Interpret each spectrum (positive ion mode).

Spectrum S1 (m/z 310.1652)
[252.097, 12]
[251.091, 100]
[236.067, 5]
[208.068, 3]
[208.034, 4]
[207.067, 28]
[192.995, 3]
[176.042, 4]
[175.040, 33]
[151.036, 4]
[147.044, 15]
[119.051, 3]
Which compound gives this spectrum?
Composition C16H24NO5+; not identified further. A better scan would help confirm this. (p = 0.92). Observed at 2.7 min.
Peak assignments: 147.044 C9H7O2+; 251.091 C13H15O5+ (loss of C3H9N)

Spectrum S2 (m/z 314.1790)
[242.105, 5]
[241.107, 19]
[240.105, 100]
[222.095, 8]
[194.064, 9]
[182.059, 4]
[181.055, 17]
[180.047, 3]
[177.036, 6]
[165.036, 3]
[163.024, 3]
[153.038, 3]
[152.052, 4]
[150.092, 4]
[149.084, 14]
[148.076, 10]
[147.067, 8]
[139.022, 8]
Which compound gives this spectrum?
Ranked ion formulas (unconfirmed): C16H28NO3S+ (score 0.40, explains 45%). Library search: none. Observed at 3.0 min.

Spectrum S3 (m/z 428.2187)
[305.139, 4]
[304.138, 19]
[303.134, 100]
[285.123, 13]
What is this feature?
Tentative composition C23H30N3O5+. (p = 0.50). Observed at 3.7 min.
Peak assignments: 285.123 C16H17N2O3+; 303.134 C16H19N2O4+

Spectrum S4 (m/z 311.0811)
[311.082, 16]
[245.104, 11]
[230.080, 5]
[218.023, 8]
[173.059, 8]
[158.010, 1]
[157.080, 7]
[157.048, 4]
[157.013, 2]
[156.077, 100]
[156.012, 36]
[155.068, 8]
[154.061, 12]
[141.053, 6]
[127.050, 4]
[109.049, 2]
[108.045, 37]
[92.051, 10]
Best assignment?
[M+H]+ of C12H14N4O4S, probably Sulfadimethoxine, COc1cc(NS(=O)(=O)c2ccc(N)cc2)nc(OC)n1. Likely class: Benzene and substituted derivatives. (p = 0.79). Observed at 3.9 min.
Structure candidates for C12H14N4O4S [M+H]+, most likely first: Sulfadimethoxine, COc1cc(NS(=O)(=O)c2ccc(N)cc2)nc(OC)n1 (79%); sulphamoprine, COc1cc(OC)nc(NS(=O)(=O)c2ccc(N)cc2)n1 (9%); Sulfadoxine, COc1ncnc(NS(=O)(=O)c2ccc(N)cc2)c1OC (5%); other (7%)
Peak assignments: 108.045 C6H6NO+; 127.050 C5H7N2O2+; 154.061 C6H8N3O2+; 156.012 C6H6NO2S+; 156.077 C6H10N3O2+; 218.023 C6H8N3O4S+ (loss of C6H7N); 245.104 C12H13N4O2+ (loss of H2O2S); 311.082 precursor

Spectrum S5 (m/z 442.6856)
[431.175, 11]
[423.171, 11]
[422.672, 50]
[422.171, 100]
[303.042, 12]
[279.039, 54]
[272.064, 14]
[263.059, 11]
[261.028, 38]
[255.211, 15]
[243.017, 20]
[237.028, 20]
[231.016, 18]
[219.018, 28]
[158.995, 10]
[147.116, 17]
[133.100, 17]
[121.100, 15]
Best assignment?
Formula: undetermined. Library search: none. Observed at 4.7 min.

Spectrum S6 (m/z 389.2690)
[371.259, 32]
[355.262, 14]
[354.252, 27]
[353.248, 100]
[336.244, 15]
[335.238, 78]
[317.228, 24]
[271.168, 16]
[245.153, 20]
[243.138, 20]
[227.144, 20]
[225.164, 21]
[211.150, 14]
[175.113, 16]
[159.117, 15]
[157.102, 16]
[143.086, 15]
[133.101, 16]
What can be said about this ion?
[M+H-H2O]+ of C24H38O5, probably 7-Ketodeoxycholic acid, CC(CCC(=O)O)C1CCC2C3C(=O)CC4CC(O)CCC4(C)C3CC(O)C12C. Likely class: Steroids and steroid derivatives. (p = 0.70). Observed at 4.8 min.
Structure candidates, most likely first: 7-Ketodeoxycholic acid, CC(CCC(=O)O)C1CCC2C3C(=O)CC4CC(O)CCC4(C)C3CC(O)C12C as [M+H-H2O]+ (70%); CC(CCC(=O)O)C1CCC2C3=CCC4CC(O)CCC4(C)C3=CC(O)C21C as [M+H]+ (4%); other (26%)
Peak assignments: 133.101 C10H13+; 143.086 C11H11+; 159.117 C12H15+; 175.113 C12H15O+; 225.164 C17H21+; 227.144 C16H19O+; 243.138 C16H19O2+; 245.153 C16H21O2+; 317.228 C24H29+ (loss of H8O4); 335.238 C24H31O+ (loss of 3 H2O); 353.248 C24H33O2+ (loss of 2 H2O); 371.259 C24H35O3+ (loss of H2O)

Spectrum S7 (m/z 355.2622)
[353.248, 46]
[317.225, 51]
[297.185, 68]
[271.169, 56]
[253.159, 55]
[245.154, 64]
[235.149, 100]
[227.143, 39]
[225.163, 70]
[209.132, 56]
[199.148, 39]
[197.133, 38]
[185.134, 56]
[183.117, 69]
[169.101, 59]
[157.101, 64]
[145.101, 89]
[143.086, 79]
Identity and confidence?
Composition C24H35O2+; not identified further. (p = 0.92). Observed at 4.9 min.
Structure candidates for C24H38O4 [M+H-2H2O]+, most likely first: Apocholic acid, CC(CCC(=O)O)C1CCC2=C3CCC4CC(O)CCC4(C)C3CC(O)C21C (10%); 3a,7k-chenodeoxy-cholic-acid, CC(CCC(=O)O)C1CCC2C3C(=O)CC4CC(O)CCC4(C)C3CCC12C (6%); other (84%)
Peak assignments: 143.086 C11H11+; 145.101 C11H13+; 157.101 C12H13+; 169.101 C13H13+; 183.117 C14H15+; 197.133 C15H17+; 199.148 C15H19+; 225.163 C17H21+; 227.143 C16H19O+; 245.154 C16H21O2+; 253.159 C18H21O+; 271.169 C18H23O2+ (loss of C6H12); 297.185 C20H25O2+ (loss of C4H10)

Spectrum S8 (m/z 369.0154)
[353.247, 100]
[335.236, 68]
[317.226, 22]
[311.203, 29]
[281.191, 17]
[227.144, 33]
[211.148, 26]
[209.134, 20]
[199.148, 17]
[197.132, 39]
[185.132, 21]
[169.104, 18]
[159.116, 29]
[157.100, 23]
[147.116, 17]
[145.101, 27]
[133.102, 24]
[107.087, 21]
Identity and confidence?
Fragments with one fitting formula: 145.101 C11H13+, 133.102 C10H13+. Formula: undetermined. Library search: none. Observed at 4.9 min.

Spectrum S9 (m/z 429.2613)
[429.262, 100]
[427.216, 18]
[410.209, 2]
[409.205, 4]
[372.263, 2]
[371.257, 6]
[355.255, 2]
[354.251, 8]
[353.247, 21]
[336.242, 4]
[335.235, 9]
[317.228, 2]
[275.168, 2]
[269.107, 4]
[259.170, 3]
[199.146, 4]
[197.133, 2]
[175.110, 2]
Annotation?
[M+Na]+ of C24H38O5; best candidate, uncertain: 7-Ketodeoxycholic acid, CC(CCC(=O)O)C1CCC2C3C(=O)CC4CC(O)CCC4(C)C3CC(O)C12C. Likely class: Steroids and steroid derivatives. (p = 0.54). Observed at 4.9 min.
Structure candidates for C24H38O5 [M+Na]+, most likely first: 7-Ketodeoxycholic acid, CC(CCC(=O)O)C1CCC2C3C(=O)CC4CC(O)CCC4(C)C3CC(O)C12C (54%); CC(CCC(=O)O)C1CCC2C3C(=O)C(O)C4CC(O)CCC4(C)C3CCC12C (7%); CC(CCC(=O)O)C1CCC2C3C(=O)CC4CC(O)CCC4(C)C3C(O)CC12C (6%); other (33%)
Peak assignments: 175.110 C10H16NaO+; 197.133 C15H17+; 259.170 C17H23O2+; 335.235 C22H32NaO+ (loss of C2H6O4); 336.242 C22H33NaO+•; 353.247 C24H33O2+ (loss of H5NaO3); 371.257 C22H36NaO3+ (loss of C2H2O2); 429.262 precursor

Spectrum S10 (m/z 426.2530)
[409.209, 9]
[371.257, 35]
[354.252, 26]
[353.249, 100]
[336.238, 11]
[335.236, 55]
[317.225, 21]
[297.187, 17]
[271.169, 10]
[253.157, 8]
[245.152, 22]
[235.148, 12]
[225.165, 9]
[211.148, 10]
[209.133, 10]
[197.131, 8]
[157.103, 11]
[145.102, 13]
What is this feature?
Fragments with one fitting formula: 145.102 C11H13+. Formula: undetermined. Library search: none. Observed at 4.9 min.

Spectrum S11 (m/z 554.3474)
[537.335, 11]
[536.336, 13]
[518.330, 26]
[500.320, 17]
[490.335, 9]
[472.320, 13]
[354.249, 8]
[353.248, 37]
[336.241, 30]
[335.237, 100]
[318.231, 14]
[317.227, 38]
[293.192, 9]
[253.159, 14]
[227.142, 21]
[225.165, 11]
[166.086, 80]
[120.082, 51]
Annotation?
Likely formula C33H47NO6 ([M+H]+, ion C33H48NO6+). Likely class: Steroids and steroid derivatives. (p = 0.87). Observed at 5.3 min.
Structure candidates for C33H47NO6 [M+H]+, most likely first: CC(CCC(=O)NC(Cc1ccccc1)C(=O)O)C1CCC2C3C(=O)CC4CC(O)CCC4(C)C3CC(O)C12C (in silico) (20%); other (80%)
Peak assignments: 120.082 C8H10N+; 166.086 C9H12NO2+; 227.142 C16H19O+; 253.159 C18H21O+; 317.227 C24H29+; 335.237 C24H31O+; 353.248 C24H33O2+; 472.320 C32H42NO2+ (loss of CH6O4); 536.336 C33H46NO5+ (loss of H2O)

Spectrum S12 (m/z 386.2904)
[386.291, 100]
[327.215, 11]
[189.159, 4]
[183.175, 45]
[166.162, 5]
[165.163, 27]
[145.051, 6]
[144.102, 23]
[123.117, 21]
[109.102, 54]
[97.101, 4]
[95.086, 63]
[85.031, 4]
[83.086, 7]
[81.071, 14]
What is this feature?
Tentative composition C21H40NO5+. A better scan would help confirm this. (p = 0.70). Observed at 5.4 min.
Peak assignments: 83.086 C6H11+; 95.086 C7H11+; 97.101 C7H13+; 109.102 C8H13+; 123.117 C9H15+; 144.102 C7H14NO2+; 165.163 C12H21+; 183.175 C12H23O+; 386.291 precursor

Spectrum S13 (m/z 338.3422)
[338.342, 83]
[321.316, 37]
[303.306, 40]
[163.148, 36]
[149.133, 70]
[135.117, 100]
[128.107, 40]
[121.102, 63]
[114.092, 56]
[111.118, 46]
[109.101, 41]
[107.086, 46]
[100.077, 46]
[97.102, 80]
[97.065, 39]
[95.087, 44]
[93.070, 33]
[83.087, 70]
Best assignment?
Likely formula C22H43NO ([M+H]+, ion C22H44NO+). Likely class: Fatty Acyls. (p = 0.96). Observed at 9.2 min.
Peak assignments: 93.070 C7H9+; 97.065 C6H9O+; 97.102 C7H13+; 100.077 C5H10NO+; 107.086 C8H11+; 109.101 C8H13+; 111.118 C8H15+; 114.092 C6H12NO+; 121.102 C9H13+; 128.107 C7H14NO+; 135.117 C10H15+; 149.133 C11H17+; 163.148 C12H19+; 303.306 C22H39+ (loss of H2O + NH3); 321.316 C22H41O+ (loss of NH3); 338.342 precursor

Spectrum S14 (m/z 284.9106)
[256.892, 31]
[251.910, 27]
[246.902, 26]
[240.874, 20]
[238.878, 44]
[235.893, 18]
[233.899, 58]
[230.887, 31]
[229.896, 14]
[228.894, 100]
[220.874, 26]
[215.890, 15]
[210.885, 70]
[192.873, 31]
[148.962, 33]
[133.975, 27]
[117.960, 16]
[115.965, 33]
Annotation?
Reads as inorganic or metal-containing ion. (p = 0.80). Observed at 11.1 min.

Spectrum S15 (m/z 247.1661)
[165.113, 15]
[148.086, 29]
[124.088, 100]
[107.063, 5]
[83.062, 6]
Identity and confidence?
Tentative composition C12H19N6+. (p = 0.74). Observed at 12.2 min.
Peak assignments: 124.088 C6H10N3+; 165.113 C8H13N4+ (loss of C4H6N2)

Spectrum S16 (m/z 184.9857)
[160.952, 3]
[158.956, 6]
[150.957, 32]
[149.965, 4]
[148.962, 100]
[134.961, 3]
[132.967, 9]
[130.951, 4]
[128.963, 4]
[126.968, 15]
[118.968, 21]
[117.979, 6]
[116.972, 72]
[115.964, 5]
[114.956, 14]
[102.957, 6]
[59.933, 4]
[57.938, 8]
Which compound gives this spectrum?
Reads as inorganic or metal-containing ion. (p = 0.80). Observed at 12.2 min.

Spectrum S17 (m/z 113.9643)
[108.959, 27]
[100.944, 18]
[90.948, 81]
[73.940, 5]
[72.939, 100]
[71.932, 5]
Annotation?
Likely iron adduct ion: FeC2H4NO+. (p = 0.97). Observed at 12.4 min.

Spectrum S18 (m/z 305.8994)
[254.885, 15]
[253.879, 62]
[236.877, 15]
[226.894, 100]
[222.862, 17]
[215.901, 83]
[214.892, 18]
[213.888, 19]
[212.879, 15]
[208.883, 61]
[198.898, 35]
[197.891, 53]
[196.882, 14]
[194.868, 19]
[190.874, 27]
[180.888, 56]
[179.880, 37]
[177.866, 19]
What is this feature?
Reads as inorganic or metal-containing ion. (p = 0.80). Observed at 12.4 min.

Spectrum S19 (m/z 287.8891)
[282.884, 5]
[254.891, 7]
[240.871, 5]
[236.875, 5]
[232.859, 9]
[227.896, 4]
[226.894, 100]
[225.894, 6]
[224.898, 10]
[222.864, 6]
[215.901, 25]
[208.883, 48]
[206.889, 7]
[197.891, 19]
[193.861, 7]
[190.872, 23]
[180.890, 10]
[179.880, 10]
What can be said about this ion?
Reads as inorganic or metal-containing ion. (p = 0.80). Observed at 12.5 min.

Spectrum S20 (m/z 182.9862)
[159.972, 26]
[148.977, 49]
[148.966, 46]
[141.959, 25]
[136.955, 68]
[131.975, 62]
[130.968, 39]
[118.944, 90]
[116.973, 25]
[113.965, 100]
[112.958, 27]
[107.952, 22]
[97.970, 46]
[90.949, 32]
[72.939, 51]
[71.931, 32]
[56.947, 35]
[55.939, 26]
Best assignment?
Reads as inorganic or metal-containing ion. (p = 0.80). Observed at 12.5 min.

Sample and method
Source: Homo sapiens
Acquired on: impact
Study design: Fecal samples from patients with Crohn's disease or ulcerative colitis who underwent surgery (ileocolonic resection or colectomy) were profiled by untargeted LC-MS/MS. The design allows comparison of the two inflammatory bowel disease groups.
This injection: treatment: surgery (ileocolonic resection or colectomy); clinical group: ulcerative colitis; material: feces
Data set: SEED Grants - IBD Fecal
Repository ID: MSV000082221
